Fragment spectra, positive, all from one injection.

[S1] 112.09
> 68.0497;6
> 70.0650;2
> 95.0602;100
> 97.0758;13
No confident formula. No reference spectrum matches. Eluted at 1299 s.

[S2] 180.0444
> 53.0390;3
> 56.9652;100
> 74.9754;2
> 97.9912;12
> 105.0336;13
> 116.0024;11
Reads as calcium adduct ion (CaC6H10N3O+). (p = 0.90). Eluted at 1300 s.

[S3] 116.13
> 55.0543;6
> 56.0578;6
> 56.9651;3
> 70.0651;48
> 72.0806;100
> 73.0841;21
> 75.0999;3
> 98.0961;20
Small ions: 72.0806 C4H10N+. No confident formula. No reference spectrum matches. Eluted at 1300 s.

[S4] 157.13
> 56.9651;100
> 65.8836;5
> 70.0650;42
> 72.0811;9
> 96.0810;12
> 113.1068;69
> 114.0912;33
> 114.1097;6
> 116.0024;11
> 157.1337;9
Small ions: 113.1068 C6H13N2+. No confident formula. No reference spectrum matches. Eluted at 1302 s.

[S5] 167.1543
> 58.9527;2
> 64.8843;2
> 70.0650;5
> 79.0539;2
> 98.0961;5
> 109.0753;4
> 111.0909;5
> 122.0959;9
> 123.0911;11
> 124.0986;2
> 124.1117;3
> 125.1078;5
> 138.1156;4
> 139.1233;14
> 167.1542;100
Small ions: 139.1233 C8H15N2+, 125.1078 C7H13N2+, 124.1117 C8H14N+, 122.0959 C8H12N+, 98.0961 C6H12N+, 79.0539 C6H7+, 70.0650 C4H8N+. Commonly read as 70.0650 (proline immonium), though other structures fit. No confident formula. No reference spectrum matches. Eluted at 1304 s.

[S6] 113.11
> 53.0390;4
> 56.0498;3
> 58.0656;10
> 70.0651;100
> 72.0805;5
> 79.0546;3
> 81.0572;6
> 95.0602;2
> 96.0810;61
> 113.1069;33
No confident formula. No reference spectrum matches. Eluted at 1305 s.

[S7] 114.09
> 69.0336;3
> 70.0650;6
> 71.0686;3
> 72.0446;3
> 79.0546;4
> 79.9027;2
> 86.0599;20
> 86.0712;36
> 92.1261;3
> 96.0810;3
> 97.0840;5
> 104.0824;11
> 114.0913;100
Small ions: 96.0810 C6H10N+, 86.0712 C3H8N3+, 86.0599 C4H8NO+, 72.0446 C3H6NO+, 70.0650 C4H8N+, 69.0336 C4H5O+. Commonly read as 70.0650 (proline immonium), though other structures fit. No confident formula. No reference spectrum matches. Eluted at 1305 s.

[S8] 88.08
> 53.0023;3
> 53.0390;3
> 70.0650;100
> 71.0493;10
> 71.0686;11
No confident formula. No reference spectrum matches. Eluted at 1306 s.

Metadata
Organism: Homo sapiens
Instrument: Q Exactive
Smoking: ExSmoker
Extract: chloroform/methanol/water (1:3:1)
Material: urine
Method: pHILIC, Q Exactive, positive mode MS/MS
Clinical group: resistant hypertension patients
Project: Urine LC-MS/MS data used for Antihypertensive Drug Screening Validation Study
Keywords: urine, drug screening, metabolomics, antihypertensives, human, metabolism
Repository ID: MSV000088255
